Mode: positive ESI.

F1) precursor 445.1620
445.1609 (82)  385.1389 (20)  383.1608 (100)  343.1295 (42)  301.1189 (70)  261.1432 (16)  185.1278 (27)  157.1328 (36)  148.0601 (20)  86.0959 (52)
The ion is C17H30N2NaO8S+. Another ion of the same compound would help confirm this. RT 453 s.

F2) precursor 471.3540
471.3547 (100)(C24H47N4O5+ (precursor))  454.3284 (20)  453.3444 (32)  358.2700 (59)  341.2431 (38)  322.2481 (29)(C18H32N3O2+)  245.1857 (32)(C12H25N2O3+ (*NCCCCCC(=O)NCCCCCC(=O)O))  228.1588 (45)(C12H22NO3+ (*CCCCCC(=O)NCCCCCC(=O)O))  227.1753 (37)(C12H23N2O2+ (*C(=O)CCCCCNC(=O)CCCCCN))  209.1644 (22)(C12H21N2O+)
Likely NCCCCCC(=O)NCCCCCC(=O)NCCCCCC(=O)NCCCCCC(=O)O (C24H46N4O5, [M+H]+). Class: Fatty Acyls. RT 476 s.
Possible structures for C24H46N4O5 [M+H]+ (probability): NCCCCCC(=O)NCCCCCC(=O)NCCCCCC(=O)NCCCCCC(=O)O 0.76; not listed 0.24

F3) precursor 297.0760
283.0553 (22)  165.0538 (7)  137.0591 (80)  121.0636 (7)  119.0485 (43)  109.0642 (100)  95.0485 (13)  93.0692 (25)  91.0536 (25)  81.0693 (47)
The ion is C17H13O5+. RT 479 s.

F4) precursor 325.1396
307.1296 (8)  304.4779 (6)  280.5128 (7)  264.5185 (6)  264.4767 (5)  251.5048 (6)  191.0809 (100)(C10H11N2O2+)  173.5193 (15)  173.5002 (27)  173.0707 (8)(C10H9N2O+)
Likely formula C15H20N2O6 ([M+H]+, ion C15H21N2O6+). Class: Diazanaphthalenes. RT 487 s.
Possible structures for C15H20N2O6 [M+H]+ (probability): Quinoxalinedione + 2Methyl +, Cc1cc2[nH]c(=O)c(=O)n(CC(O)C(O)C(O)CO)c2cc1C 0.30; Cc1cc2[nH]c(=O)c(=O)n(C(O)C(O)C(O)CCO)c2cc1C (in silico) 0.12; not listed 0.58

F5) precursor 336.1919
307.9142 (4)  223.1071 (5)(C11H15N2O3+)  120.0801 (100)(C8H10N+)  105.9504 (4)  86.0959 (30)(C5H12N+)
Likely formula C17H25N3O4 ([M+H]+, ion C17H26N3O4+). RT 488 s.
Possible structures for C17H25N3O4 [M+H]+ (probability): Leu-Gly-Phe, CC(C)CC(N)C(=O)NCC(=O)NC(Cc1ccccc1)C(=O)O 0.24; Gly-Leu-Phe, CC(C)CC(NC(=O)CN)C(=O)NC(Cc1ccccc1)C(=O)O 0.09; Leu-Phe-Gly, CC(C)CC(N)C(=O)NC(Cc1ccccc1)C(=O)NCC(=O)O 0.07; Phe-Gly-Leu, CC(C)CC(NC(=O)CNC(=O)C(N)Cc1ccccc1)C(=O)O 0.07; Phe-Leu-Gly, CC(C)CC(NC(=O)C(N)Cc1ccccc1)C(=O)NCC(=O)O 0.06; not listed 0.47

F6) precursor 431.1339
308.3237 (3)  269.0803 (100)(C16H13O4+)  269.0473 (5)  251.9564 (3)  201.1225 (9)  146.8342 (3)  86.0960 (3)
Ion formula probably C22H23O9+. A better scan would help confirm this. RT 492 s.

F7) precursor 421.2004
421.2002 (12)(C18H33N2O7S+ (precursor))  292.1572 (9)(C13H26NO4S+)  274.1108 (15)  199.0961 (78)(C10H15O4+)  176.0735 (33)(C7H14NO2S+)  144.1016 (15)(C7H14NO2+)  130.0495 (11)(C5H8NO3+)  115.0749 (9)(C6H11O2+)  97.0643 (22)(C6H9O+)  85.0279 (100)(C4H5O2+)
Likely formula C18H32N2O7S ([M+H]+, ion C18H33N2O7S+). Class: Carboxylic acids and derivatives. RT 495 s.
Possible structures for C18H32N2O7S [M+H]+ (probability): CCCC(CC(=O)OC(CC(=O)[O-])C[N+](C)(C)C)SCC(NC(C)=O)C(=O)O (in silico) 0.18; not listed 0.82

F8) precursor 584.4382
584.4367 (100)(C30H58N5O6+ (precursor))  566.4276 (28)  471.3544 (34)  453.3418 (22)(C24H45N4O4+ (*C(=O)CCCCCNC(=O)CCCCCNC(=O)CCCCCNC(=O)CCCCCN))  358.2697 (24)  341.2440 (16)  340.2587 (16)(C18H34N3O3+ (*C(=O)CCCCCNC(=O)CCCCCNC(=O)CCCCCN))  322.2483 (31)(C18H32N3O2+)  228.1590 (21)(C12H22NO3+ (*CCCCCC(=O)NCCCCCC(=O)O))  209.1641 (18)(C12H21N2O+)
Likely NCCCCCC(=O)NCCCCCC(=O)NCCCCCC(=O)NCCCCCC(=O)NCCCCCC(=O)O (C30H57N5O6, [M+H]+). RT 508 s.
Possible structures for C30H57N5O6 [M+H]+ (probability): NCCCCCC(=O)NCCCCCC(=O)NCCCCCC(=O)NCCCCCC(=O)NCCCCCC(=O)O 0.73; not listed 0.27

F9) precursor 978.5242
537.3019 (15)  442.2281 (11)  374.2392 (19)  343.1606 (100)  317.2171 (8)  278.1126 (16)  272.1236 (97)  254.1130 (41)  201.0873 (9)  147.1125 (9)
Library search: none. No formula scored well. Small ions: 147.1125 C6H15N2O2+. RT 512 s.

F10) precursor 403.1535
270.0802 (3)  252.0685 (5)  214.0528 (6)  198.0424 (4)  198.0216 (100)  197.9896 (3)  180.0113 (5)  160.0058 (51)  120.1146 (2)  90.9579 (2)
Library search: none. Candidate ion formulas, none certain: C17H27N2O7S+ (score 0.48, explains 81%). RT 517 s.

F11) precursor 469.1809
325.1400 (14)  307.1284 (52)(C15H19N2O5+)  289.1181 (9)  237.1872 (3)  191.0810 (100)(C10H11N2O2+)  138.1037 (3)  97.8745 (3)
Ion formula probably C21H29N2O10+. RT 521 s.

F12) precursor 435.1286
255.0650 (11)(C15H11O4+)  233.0774 (2)  121.0278 (100)(C7H5O2+)
Ion formula probably C21H23O10+. RT 522 s.

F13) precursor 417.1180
384.7870 (3)  285.0754 (6)(C16H13O5+)  264.2858 (3)  255.0648 (100)(C15H11O4+)  214.0524 (4)  198.0215 (60)  181.0484 (4)(C9H9O4+)  167.1410 (3)  167.0701 (10)(C9H11O3+)  160.0056 (27)
Tentatively Daidzin, O=c1c(-c2ccc(O)cc2)coc2cc(OC3OC(CO)C(O)C(O)C3O)ccc12 or a related isomer (C21H20O9, [M+H]+). RT 523 s.
Possible structures for C21H20O9 [M+H]+ (probability): Daidzin, O=c1c(-c2ccc(O)cc2)coc2cc(OC3OC(CO)C(O)C(O)C3O)ccc12 0.26; not listed 0.74

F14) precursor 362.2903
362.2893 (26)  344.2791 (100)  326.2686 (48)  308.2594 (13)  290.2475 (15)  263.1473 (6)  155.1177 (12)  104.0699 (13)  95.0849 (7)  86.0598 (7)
Likely formula C19H39NO5 ([M+H]+, ion C19H40NO5+). RT 525 s.

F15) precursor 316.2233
284.9026 (6)  157.1331 (28)(C8H17N2O+)  132.1014 (21)(C6H14NO2+)  86.0959 (100)(C5H12N+)
Tentatively Ala-Ile-Leu, CCC(C)C(NC(=O)C(C)N)C(=O)NC(CC(C)C)C(=O)O or a related isomer (C15H29N3O4, [M+H]+). RT 527 s.
Possible structures for C15H29N3O4 [M+H]+ (probability): Ala-Leu-Leu, CC(C)CC(NC(=O)C(CC(C)C)NC(=O)C(C)N)C(=O)O 0.30; Leu-Ala-Leu, CC(C)CC(N)C(=O)NC(C)C(=O)NC(CC(C)C)C(=O)O 0.17; Ala-Ile-Leu, CCC(C)C(NC(=O)C(C)N)C(=O)NC(CC(C)C)C(=O)O 0.10; Ala-Ile-Ile, CCC(C)C(NC(=O)C(NC(=O)C(C)N)C(C)CC)C(=O)O 0.09; Ala-Leu-Ile, CCC(C)C(NC(=O)C(CC(C)C)NC(=O)C(C)N)C(=O)O 0.04; not listed 0.30

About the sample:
Organism: Sorghum bicolor
Acquired on: Orbitrap Fusion
Study design: Sorghum root metabolomics in response to colonization by arbuscular mycorrhizal fungi. Two sorghum accessions were inoculated with different mycorrhizal species or a mixture, and compared with non-inoculated roots.
Strain: accession PI29
Material: root
Method: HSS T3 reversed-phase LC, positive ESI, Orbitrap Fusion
Study: Sorghum Root Metabolomics
Tags: Sorghum, root, plant
